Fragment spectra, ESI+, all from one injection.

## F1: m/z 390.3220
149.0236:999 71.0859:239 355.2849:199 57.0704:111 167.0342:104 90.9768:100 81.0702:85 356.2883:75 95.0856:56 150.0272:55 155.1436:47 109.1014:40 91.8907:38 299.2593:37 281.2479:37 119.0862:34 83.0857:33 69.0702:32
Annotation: Likely formula C21H40O5 ([M+NH4]+, ion C21H44NO5+). Eluted at 5.8 min.

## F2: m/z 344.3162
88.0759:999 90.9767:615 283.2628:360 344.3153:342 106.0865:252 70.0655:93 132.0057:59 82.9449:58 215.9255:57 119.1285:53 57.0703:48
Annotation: Tentatively N,N-bis(2-hydroxyethyl)hexadecanamide, CCCCCCCCCCCCCCCC(=O)N(CCO)CCO or a related isomer (C20H41NO3, [M+H]+). Likely class: Fatty Acyls. Eluted at 5.4 min.
Possible structures for C20H41NO3 [M+H]+ (probability): N,N-bis(2-hydroxyethyl)hexadecanamide, CCCCCCCCCCCCCCCC(=O)N(CCO)CCO 56%; 2-(2-hydroxyethylamino)ethyl hexadecanoate, CCCCCCCCCCCCCCCC(=O)OCCNCCO (in silico) 5%; not listed 39%

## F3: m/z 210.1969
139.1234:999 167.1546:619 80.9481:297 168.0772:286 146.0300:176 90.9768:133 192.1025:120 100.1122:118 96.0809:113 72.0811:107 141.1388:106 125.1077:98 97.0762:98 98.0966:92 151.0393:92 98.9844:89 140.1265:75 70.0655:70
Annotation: Main product ions: 167.1546 C10H19N2+, 139.1234 C8H15N2+, 100.1122 C6H14N+. Ion formula probably C12H24N3+. Eluted at 5.4 min.

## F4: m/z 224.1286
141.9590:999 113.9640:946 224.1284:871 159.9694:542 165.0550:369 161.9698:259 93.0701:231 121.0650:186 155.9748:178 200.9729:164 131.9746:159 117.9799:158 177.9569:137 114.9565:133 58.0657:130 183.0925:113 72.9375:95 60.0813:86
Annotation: Composition C12H18NO3+; not identified further. A better scan would help confirm this. Some main peaks are unassigned, so the spectrum may be mixed. Eluted at 5.6 min.

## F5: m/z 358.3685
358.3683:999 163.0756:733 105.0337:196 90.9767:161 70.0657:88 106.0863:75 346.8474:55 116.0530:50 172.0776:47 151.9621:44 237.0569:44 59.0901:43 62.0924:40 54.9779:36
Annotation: Ion formula probably C22H48NO2+. A better scan would help confirm this. Eluted at 5.7 min.

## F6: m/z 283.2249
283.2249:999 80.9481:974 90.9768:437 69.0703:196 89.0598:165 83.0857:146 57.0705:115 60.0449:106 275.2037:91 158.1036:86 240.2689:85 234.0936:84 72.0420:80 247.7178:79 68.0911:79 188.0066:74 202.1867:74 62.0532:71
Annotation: Ion formula probably C15H32NaO3+. Another ion of the same compound would help confirm this. Eluted at 5.8 min.

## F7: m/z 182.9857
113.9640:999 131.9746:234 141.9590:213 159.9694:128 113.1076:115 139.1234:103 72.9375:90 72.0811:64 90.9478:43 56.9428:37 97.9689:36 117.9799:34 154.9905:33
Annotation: Likely inorganic or metal-containing ion. Eluted at 5.8 min.

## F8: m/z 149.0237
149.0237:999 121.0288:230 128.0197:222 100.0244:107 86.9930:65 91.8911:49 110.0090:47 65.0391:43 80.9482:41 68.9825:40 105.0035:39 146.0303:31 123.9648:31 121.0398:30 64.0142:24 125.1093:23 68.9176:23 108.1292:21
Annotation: Composition C8H5O3+; not identified further. A better scan would help confirm this. Eluted at 5.8 min.

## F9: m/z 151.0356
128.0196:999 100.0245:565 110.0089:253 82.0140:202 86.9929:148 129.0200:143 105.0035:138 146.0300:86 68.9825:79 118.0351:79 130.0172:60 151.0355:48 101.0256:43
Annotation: Likely magnesium adduct ion: MgC5H7N2O2+. Eluted at 5.4 min.

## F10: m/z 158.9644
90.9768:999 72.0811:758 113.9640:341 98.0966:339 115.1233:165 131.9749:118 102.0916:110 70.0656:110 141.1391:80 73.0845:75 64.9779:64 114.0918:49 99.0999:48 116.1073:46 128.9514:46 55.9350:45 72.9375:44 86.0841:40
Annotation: Likely inorganic or metal-containing ion. A better scan would help confirm this. Eluted at 5.7 min.

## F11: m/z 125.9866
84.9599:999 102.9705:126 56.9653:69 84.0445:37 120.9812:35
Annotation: Likely calcium adduct ion: CaC3H4NO2+. Eluted at 5.6 min.

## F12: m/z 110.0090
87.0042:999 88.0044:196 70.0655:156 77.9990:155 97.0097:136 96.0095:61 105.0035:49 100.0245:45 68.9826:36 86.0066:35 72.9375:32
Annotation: Likely magnesium adduct ion: MgC3H4NO2+. Eluted at 5.8 min.

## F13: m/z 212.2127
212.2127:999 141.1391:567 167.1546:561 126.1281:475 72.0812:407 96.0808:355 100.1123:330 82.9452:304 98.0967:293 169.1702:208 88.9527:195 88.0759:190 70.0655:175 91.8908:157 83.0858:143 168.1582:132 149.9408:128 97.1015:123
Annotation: Fragment formulas: 167.1546 C10H19N2+, 141.1391 C8H17N2+, 126.1281 C8H16N+, 72.0812 C4H10N+. Ion formula probably C12H26N3+. Eluted at 5.3 min.

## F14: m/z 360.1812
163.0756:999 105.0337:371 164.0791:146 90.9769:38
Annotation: Assigned ions: 163.0756 C10H11O2+, 105.0337 C7H5O+. [M+NH4]+ of C20H22O5; best candidate, uncertain: Di(propylene glycol) dibenzoate, CC(COCC(C)OC(=O)c1ccccc1)OC(=O)c1ccccc1. Likely class: Benzene and substituted derivatives. Eluted at 5.6 min.
Possible structures for C20H22O5 [M+NH4]+ (probability): Di(propylene glycol) dibenzoate, CC(COCC(C)OC(=O)c1ccccc1)OC(=O)c1ccccc1 55%; 2-(2-benzoyloxypropoxy)propyl benzoate, CC(COC(=O)c1ccccc1)OCC(C)OC(=O)c1ccccc1 14%; 2-(1-benzoyloxypropan-2-yloxy)propyl benzoate, CC(COC(=O)c1ccccc1)OC(C)COC(=O)c1ccccc1 6%; 3-(3-benzoyloxypropoxy)propyl benzoate, O=C(OCCCOCCCOC(=O)c1ccccc1)c1ccccc1 4%; not listed 21%

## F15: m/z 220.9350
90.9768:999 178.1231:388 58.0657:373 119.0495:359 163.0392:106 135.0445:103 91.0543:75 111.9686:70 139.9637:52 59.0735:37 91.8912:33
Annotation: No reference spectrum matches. No formula scored well. Eluted at 5.5 min.

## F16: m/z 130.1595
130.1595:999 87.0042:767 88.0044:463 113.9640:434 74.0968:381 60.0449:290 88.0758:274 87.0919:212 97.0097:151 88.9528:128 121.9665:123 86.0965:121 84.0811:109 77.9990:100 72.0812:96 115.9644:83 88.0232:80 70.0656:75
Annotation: Ion formula probably C8H20N+. A better scan would help confirm this. Some main peaks are unassigned, so the spectrum may be mixed. Eluted at 5.8 min.

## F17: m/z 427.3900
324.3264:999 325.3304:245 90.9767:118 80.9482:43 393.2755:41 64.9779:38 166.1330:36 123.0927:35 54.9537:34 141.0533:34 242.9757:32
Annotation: Tentatively carboxymethyl-dimethyl-[3-(octadecanoylamino)propyl]azanium, CCCCCCCCCCCCCCCCCC(=O)NCCC[N+](C)(C)CC(=O)[O-] or a related isomer (C25H50N2O3, [M+H]+). Eluted at 5.8 min.
Possible structures for C25H50N2O3 [M+H]+ (probability): carboxymethyl-dimethyl-[3-(octadecanoylamino)propyl]azanium, CCCCCCCCCCCCCCCCCC(=O)NCCC[N+](C)(C)CC(=O)[O-] 53%; CC(C)CCCCCCCCCCCCCCC(=O)NCCC[N+](C)(C)CC(=O)[O-] 4%; not listed 43%

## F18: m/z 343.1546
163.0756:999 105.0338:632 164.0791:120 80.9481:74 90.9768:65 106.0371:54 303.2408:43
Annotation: Likely Di(propylene glycol) dibenzoate, CC(COCC(C)OC(=O)c1ccccc1)OC(=O)c1ccccc1 or a close isomer (C20H22O5, [M+H]+). Likely class: Benzene and substituted derivatives. A better scan would help confirm this. Eluted at 5.6 min.
Possible structures for C20H22O5 [M+H]+ (probability): Di(propylene glycol) dibenzoate, CC(COCC(C)OC(=O)c1ccccc1)OC(=O)c1ccccc1 26%; 2-(2-benzoyloxypropoxy)propyl benzoate, CC(COC(=O)c1ccccc1)OCC(C)OC(=O)c1ccccc1 17%; 3-(3-benzoyloxypropoxy)propyl benzoate, O=C(OCCCOCCCOC(=O)c1ccccc1)c1ccccc1 6%; 2-(1-benzoyloxypropan-2-yloxy)propyl benzoate, CC(COC(=O)c1ccccc1)OC(C)COC(=O)c1ccccc1 3%; not listed 48%

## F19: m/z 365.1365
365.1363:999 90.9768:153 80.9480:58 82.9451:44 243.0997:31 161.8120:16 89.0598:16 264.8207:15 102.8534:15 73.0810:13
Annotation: Ion formula probably C20H22NaO5+. Another ion of the same compound would help confirm this. Eluted at 5.6 min.

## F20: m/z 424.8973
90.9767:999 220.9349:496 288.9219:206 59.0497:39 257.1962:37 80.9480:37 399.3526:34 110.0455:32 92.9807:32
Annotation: Likely inorganic or metal-containing ion. A better scan would help confirm this. Eluted at 5.6 min.

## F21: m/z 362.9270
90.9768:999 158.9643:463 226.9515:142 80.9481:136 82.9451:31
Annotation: Likely inorganic or metal-containing ion. Eluted at 5.7 min.

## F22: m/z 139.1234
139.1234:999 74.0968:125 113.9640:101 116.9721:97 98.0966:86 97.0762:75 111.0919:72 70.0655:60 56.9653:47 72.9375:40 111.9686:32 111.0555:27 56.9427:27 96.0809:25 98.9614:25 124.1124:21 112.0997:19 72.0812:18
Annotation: Ion formula probably C8H15N2+. A better scan would help confirm this. Eluted at 5.4 min.

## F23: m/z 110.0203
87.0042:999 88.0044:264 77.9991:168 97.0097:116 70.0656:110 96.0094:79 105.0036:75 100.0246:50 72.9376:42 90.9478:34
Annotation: Likely magnesium adduct ion: MgC2H4N3O+. Eluted at 5.7 min.

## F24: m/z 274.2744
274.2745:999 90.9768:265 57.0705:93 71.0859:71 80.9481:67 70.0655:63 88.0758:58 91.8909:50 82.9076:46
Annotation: Likely formula C16H35NO2 ([M+H]+, ion C16H36NO2+). Eluted at 5.8 min.

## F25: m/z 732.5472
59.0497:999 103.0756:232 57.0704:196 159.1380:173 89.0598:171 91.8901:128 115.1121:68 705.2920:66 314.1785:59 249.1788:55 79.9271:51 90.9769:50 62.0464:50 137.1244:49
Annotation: Likely formula C36H74O13 ([M+NH4]+, ion C36H78NO13+). Likely class: Organooxygen compounds. Eluted at 5.3 min.

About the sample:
Organism or sample type: Homo sapiens
Mass spectrometer: Q Exactive
This injection: material: serum
Data set: U19 T1000 Serum Untargeted Metabolomics
